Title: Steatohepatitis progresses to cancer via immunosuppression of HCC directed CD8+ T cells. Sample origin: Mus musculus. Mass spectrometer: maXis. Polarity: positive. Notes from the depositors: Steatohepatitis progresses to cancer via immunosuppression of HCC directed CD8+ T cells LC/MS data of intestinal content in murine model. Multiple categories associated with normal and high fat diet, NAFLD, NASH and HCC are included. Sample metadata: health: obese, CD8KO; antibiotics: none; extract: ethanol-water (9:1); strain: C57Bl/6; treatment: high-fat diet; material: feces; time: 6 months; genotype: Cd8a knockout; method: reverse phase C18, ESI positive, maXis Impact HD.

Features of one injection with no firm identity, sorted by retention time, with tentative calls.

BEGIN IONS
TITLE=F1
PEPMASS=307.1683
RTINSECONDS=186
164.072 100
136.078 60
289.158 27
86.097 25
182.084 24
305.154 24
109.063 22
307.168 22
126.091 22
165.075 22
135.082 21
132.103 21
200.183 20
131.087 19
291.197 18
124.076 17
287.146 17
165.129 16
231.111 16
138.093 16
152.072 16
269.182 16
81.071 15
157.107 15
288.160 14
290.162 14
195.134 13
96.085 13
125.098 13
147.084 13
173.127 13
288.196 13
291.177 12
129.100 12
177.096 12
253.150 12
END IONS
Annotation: Best ion formula, uncertain: C16H23N2O4+. A better scan would help confirm this.
Assigned peaks: 81.071 C6H9+; 86.097 C5H12N+; 124.076 C7H10NO+; 125.098 C8H13O+; 126.091 C7H12NO+; 131.087 C10H11+; 132.103 C6H14NO2+; 135.082 C9H11O+; 136.078 C8H10NO+; 138.093 C8H12NO+; 152.072 C8H10NO2+; 164.072 C9H10NO2+; 165.129 C11H17O+; 289.158 C16H21N2O3+; 307.168 C16H23N2O4+ precursor

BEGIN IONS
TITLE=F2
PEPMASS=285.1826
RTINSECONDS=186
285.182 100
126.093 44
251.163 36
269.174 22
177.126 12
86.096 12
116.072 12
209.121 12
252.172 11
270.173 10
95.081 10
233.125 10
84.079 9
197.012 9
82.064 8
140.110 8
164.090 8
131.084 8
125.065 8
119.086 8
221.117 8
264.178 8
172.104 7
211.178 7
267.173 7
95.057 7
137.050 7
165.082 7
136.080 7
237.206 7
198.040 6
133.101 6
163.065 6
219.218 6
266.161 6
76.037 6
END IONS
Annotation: Best ion formula, uncertain: C14H25N2O4+. A better scan would help confirm this.

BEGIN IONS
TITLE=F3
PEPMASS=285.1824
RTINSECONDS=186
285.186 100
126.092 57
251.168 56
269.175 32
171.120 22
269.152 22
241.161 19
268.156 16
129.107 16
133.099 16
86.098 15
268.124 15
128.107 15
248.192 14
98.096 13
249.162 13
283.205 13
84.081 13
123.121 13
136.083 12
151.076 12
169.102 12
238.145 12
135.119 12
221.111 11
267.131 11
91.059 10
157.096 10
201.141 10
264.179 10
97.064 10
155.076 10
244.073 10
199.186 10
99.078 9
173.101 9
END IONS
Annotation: Mass differences fit NH3 to 268.156, 2 H2O to 249.162. By mass alone: 98.096 C6H12N+, 86.098 C5H12N+, 84.081 C5H10N+. Commonly read as 86.098 (leucine or isoleucine immonium), 84.081 (lysine or pipecolate immonium), though other structures fit.

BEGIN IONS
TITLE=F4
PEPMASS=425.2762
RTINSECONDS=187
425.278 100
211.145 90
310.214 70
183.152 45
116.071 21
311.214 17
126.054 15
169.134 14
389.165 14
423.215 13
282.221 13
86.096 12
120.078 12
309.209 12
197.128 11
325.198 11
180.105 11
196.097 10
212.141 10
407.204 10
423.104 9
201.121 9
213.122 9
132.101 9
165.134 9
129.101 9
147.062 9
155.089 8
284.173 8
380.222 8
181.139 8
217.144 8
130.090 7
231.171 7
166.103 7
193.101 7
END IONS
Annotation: Best ion formula, uncertain: C21H37N4O5+. A better scan would help confirm this.
Assigned peaks: 86.096 C5H12N+; 116.071 C5H10NO2+; 120.078 C3H10N3O2+; 165.134 C5H17N4O2+; 169.134 C9H17N2O+; 183.152 C10H19N2O+; 193.101 C15H13+; 196.097 C10H14NO3+; 197.128 C10H17N2O2+; 211.145 C11H19N2O2+; 212.141 C10H18N3O2+; 213.122 C5H17N4O5+; 231.171 C11H23N2O3+; 310.214 C16H28N3O3+; 311.214 C20H27N2O+; 380.222 C19H30N3O5+; 425.278 C21H37N4O5+ precursor

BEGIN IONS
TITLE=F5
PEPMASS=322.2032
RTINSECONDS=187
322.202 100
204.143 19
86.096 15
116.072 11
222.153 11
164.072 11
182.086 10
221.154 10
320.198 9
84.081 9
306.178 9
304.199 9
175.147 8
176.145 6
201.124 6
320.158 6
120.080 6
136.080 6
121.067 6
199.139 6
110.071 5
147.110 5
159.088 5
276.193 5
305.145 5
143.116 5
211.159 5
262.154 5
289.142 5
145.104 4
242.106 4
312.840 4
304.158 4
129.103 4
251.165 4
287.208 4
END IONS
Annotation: Best ion formula, uncertain: C18H28NO4+. A better scan would help confirm this.

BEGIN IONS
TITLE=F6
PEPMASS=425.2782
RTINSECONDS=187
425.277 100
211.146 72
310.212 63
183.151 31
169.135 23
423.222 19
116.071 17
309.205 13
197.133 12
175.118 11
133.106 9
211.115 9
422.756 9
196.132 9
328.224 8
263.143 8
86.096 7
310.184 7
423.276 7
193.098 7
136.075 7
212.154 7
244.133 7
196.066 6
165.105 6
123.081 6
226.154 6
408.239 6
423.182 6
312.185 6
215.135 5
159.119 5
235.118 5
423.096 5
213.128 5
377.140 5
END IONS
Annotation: Best ion formula, uncertain: C21H37N4O5+.
Assigned peaks: 86.096 C5H12N+; 116.071 C5H10NO2+; 123.081 C8H11O+; 136.075 C8H10NO+; 159.119 C12H15+; 165.105 C9H13N2O+; 169.135 C9H17N2O+; 183.151 C10H19N2O+; 193.098 C10H13N2O2+; 196.132 C6H18N3O4+; 197.133 C15H17+; 211.115 C15H15O+; 211.146 C11H19N2O2+; 213.128 C15H17O+; 263.143 C19H19O+; 309.205 C18H29O4+; 310.184 C20H24NO2+; 310.212 C16H28N3O3+; 328.224 C16H30N3O4+; 425.277 C21H37N4O5+ precursor

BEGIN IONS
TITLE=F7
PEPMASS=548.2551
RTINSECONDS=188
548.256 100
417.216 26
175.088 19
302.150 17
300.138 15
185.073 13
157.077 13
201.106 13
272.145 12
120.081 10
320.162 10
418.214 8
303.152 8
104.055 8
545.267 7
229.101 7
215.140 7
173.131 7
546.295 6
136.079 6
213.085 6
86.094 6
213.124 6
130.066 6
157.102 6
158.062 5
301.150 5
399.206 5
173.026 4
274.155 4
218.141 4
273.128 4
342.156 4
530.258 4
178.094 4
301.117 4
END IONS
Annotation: By mass alone: 157.102 C12H13+, 120.081 C8H10N+. Commonly read as 120.081 (phenylalanine immonium), though other structures fit.

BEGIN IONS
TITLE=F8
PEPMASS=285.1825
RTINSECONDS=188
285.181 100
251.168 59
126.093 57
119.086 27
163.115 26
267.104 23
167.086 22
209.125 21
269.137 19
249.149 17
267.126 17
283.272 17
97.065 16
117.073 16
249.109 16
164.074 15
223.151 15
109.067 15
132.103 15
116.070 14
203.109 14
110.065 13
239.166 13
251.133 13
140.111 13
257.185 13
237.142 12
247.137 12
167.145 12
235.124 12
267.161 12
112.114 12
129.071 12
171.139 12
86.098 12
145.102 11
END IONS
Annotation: Best ion formula, uncertain: C14H25N2O4+. A better scan would help confirm this.

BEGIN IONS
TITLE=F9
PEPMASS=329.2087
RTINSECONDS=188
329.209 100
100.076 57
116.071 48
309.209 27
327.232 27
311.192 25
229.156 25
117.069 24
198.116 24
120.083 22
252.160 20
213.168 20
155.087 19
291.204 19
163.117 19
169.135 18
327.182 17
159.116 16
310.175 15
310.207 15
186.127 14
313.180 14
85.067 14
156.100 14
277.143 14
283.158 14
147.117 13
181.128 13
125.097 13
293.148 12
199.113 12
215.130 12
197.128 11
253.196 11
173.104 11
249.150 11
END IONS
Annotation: By mass alone: 155.087 C12H11+, 116.071 C5H10NO2+.

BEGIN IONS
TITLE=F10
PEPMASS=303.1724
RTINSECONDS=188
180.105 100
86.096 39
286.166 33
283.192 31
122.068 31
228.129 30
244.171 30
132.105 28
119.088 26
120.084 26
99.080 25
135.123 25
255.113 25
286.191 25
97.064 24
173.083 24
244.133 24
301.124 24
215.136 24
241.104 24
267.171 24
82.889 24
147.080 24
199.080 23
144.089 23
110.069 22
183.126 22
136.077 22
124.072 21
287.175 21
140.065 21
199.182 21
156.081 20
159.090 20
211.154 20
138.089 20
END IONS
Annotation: Best ion formula, uncertain: C17H23N2O3+. A better scan would help confirm this.
Assigned peaks: 86.096 C5H12N+; 97.064 C6H9O+; 99.080 C6H11O+; 119.088 C9H11+; 136.077 C8H10NO+; 147.080 C10H11O+; 156.081 C11H10N+; 180.105 C10H14NO2+; 244.133 C15H18NO2+; 244.171 C16H22NO+; 255.113 C15H15N2O2+

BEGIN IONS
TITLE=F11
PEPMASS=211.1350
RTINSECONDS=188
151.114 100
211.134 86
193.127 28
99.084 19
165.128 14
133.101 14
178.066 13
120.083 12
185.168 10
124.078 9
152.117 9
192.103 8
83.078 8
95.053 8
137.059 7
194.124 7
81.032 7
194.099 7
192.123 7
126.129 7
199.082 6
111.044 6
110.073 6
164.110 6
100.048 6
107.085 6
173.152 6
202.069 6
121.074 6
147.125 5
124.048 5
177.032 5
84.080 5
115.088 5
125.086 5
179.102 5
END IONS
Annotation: Best ion formula, uncertain: C12H19O3+.
Assigned peaks: 107.085 C8H11+; 111.044 C6H7O2+; 133.101 C10H13+; 151.114 C10H15O+; 165.128 C11H17O+; 211.134 C12H19O3+ precursor

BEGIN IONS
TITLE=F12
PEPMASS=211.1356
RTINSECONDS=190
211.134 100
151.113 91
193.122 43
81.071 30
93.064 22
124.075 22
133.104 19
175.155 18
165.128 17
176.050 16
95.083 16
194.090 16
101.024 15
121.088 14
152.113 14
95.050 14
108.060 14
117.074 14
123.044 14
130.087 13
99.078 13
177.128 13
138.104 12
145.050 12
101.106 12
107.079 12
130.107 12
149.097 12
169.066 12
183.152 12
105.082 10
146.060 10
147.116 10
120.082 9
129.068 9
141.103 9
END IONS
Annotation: Mass differences fit C2H4O2 to 151.113. By mass alone: 81.071 C6H9+.

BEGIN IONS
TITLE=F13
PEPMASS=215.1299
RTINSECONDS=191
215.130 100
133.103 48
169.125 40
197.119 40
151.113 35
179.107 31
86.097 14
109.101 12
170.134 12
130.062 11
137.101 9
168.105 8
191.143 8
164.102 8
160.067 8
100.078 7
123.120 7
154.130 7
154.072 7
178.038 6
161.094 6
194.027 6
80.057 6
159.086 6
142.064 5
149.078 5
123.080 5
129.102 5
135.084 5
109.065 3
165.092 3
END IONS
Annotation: Mass differences fit H2O to 197.119, CH2O2 to 169.125, CH2O2 + H2O to 151.113. By mass alone: 86.097 C5H12N+. Commonly read as 86.097 (leucine or isoleucine immonium), though other structures fit.

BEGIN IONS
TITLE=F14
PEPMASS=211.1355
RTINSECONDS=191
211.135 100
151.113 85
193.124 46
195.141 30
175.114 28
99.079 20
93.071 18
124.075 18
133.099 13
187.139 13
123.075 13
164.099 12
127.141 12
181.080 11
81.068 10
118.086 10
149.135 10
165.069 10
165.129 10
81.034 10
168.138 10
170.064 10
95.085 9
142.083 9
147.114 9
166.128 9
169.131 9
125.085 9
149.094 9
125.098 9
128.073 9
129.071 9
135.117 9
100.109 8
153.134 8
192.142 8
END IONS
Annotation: Best ion formula, uncertain: C12H19O3+.

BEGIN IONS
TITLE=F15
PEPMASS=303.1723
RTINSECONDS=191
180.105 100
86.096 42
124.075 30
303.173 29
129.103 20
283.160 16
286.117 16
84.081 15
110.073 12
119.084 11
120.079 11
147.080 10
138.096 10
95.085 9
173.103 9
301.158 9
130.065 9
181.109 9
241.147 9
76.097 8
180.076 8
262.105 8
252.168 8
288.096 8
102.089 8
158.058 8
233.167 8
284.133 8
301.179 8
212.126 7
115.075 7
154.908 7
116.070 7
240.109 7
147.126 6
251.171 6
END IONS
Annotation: Best ion formula, uncertain: C17H23N2O3+. A better scan would help confirm this.
Assigned peaks: 84.081 C5H10N+; 86.096 C5H12N+; 95.085 C7H11+; 115.075 C6H11O2+; 116.070 C5H10NO2+; 119.084 C4H11N2O2+; 124.075 C7H10NO+; 129.103 C6H13N2O+; 130.065 C9H8N+; 147.080 C10H11O+; 180.105 C10H14NO2+; 233.167 C14H21N2O+; 303.173 C17H23N2O3+ precursor

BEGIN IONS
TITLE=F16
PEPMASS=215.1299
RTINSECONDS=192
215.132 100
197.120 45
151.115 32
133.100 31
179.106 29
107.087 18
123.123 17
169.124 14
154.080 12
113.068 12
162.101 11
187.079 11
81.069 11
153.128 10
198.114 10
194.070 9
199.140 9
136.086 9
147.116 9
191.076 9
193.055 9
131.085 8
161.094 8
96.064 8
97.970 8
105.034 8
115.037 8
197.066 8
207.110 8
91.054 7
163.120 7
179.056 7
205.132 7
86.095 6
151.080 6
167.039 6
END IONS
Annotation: Mass differences fit H2O to 197.120, CH2O2 to 169.124, CH2O2 + H2O to 151.115. By mass alone: 107.087 C8H11+, 86.095 C5H12N+.
